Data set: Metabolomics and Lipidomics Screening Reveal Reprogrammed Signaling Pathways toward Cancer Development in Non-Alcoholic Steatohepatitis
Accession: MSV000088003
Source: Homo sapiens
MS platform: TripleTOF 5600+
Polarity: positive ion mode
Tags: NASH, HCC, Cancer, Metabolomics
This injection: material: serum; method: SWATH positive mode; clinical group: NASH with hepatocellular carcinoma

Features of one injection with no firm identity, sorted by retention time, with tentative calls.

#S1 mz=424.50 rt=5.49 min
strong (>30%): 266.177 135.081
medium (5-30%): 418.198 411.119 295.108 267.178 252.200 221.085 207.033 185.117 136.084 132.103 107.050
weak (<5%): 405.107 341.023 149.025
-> Likely siloxane background ion. A better scan would help confirm this. Confidence 0.93.

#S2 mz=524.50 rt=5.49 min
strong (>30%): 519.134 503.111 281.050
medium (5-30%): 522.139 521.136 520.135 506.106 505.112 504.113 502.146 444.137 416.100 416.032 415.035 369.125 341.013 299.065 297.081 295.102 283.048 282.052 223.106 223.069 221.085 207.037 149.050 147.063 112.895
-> Likely siloxane background ion. Confidence 0.95.

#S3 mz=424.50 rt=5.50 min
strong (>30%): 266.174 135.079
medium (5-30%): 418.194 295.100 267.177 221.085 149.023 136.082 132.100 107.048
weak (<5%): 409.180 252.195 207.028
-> Likely siloxane background ion. A better scan would help confirm this. Confidence 0.93.

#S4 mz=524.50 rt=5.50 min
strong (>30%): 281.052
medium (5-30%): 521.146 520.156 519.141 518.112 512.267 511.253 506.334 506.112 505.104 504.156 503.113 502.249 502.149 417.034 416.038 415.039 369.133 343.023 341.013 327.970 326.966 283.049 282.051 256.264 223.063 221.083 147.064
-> Likely siloxane background ion. Confidence 0.95.

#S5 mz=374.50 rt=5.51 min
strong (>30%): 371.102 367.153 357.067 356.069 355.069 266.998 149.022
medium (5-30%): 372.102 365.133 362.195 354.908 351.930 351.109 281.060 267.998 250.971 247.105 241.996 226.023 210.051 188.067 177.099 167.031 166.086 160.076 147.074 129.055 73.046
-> Likely siloxane background ion. A better scan would help confirm this. Confidence 0.93.

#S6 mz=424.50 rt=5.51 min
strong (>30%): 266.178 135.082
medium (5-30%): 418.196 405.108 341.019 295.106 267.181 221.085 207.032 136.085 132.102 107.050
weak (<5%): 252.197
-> Likely siloxane background ion. A better scan would help confirm this. Confidence 0.93.

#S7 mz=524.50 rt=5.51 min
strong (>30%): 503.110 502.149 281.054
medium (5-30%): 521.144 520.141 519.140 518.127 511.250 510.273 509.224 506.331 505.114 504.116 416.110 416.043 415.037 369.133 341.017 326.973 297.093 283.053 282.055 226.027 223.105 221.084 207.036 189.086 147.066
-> Likely siloxane background ion. A better scan would help confirm this. Confidence 0.93.

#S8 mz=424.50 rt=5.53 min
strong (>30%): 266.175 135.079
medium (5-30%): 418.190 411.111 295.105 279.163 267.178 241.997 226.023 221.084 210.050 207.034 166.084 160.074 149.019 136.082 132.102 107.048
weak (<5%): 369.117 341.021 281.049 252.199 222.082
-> Likely siloxane background ion. A better scan would help confirm this. Confidence 0.93.

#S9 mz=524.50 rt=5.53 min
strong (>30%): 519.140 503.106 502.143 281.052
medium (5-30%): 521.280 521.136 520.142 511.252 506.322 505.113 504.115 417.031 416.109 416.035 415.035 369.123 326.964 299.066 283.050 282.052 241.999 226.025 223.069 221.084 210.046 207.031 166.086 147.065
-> Likely siloxane background ion. Confidence 0.95.

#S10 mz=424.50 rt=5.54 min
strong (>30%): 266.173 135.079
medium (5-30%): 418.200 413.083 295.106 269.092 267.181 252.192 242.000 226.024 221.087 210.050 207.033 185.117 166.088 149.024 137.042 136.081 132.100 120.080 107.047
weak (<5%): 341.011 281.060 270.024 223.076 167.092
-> Likely siloxane background ion. A better scan would help confirm this. Confidence 0.93.

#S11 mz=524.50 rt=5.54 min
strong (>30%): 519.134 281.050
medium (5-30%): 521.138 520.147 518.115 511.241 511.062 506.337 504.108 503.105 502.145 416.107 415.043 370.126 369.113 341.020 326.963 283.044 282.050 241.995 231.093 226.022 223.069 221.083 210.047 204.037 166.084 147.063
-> Likely siloxane background ion. A better scan would help confirm this. Confidence 0.93.

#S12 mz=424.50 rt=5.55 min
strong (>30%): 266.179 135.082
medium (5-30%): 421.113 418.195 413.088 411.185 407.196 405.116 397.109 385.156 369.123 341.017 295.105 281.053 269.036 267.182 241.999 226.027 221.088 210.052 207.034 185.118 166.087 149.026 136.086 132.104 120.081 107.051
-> Likely siloxane background ion. A better scan would help confirm this. Confidence 0.93.

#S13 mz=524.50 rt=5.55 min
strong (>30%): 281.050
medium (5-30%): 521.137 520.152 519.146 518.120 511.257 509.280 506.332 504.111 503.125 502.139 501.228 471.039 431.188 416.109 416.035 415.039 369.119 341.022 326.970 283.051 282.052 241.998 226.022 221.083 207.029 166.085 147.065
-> Likely siloxane background ion. A better scan would help confirm this. Confidence 0.93.

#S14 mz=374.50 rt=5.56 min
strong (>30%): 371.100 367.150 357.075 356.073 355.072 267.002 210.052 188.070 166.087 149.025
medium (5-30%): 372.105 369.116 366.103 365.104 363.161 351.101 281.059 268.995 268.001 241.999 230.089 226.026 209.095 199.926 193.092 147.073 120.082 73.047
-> Likely siloxane background ion. A better scan would help confirm this. Confidence 0.93.

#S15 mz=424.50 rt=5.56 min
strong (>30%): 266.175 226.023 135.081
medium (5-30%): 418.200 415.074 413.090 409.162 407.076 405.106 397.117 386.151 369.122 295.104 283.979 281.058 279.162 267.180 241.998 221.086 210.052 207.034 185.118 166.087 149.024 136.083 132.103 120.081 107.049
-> Likely siloxane background ion. A better scan would help confirm this. Confidence 0.93.

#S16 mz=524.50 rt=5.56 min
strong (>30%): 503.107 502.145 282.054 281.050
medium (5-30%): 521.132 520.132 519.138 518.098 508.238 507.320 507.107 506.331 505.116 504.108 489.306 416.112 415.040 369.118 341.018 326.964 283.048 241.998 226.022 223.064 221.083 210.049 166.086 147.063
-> Likely siloxane background ion. A better scan would help confirm this. Confidence 0.93.

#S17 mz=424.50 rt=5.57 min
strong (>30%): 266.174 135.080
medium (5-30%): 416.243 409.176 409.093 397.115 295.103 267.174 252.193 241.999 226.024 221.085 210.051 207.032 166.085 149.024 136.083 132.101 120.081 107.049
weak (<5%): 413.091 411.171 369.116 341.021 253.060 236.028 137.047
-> Likely siloxane background ion. A better scan would help confirm this. Confidence 0.93.

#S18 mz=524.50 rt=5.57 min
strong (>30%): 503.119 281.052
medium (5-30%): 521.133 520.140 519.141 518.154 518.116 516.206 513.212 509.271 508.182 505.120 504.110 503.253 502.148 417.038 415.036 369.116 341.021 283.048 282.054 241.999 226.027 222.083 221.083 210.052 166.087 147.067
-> Likely siloxane background ion. A better scan would help confirm this. Confidence 0.93.

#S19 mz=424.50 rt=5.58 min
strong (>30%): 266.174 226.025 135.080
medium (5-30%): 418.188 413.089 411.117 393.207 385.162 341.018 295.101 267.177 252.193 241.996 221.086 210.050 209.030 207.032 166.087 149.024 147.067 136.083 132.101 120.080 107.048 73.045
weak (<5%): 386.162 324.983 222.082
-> Likely siloxane background ion. A better scan would help confirm this. Confidence 0.93.
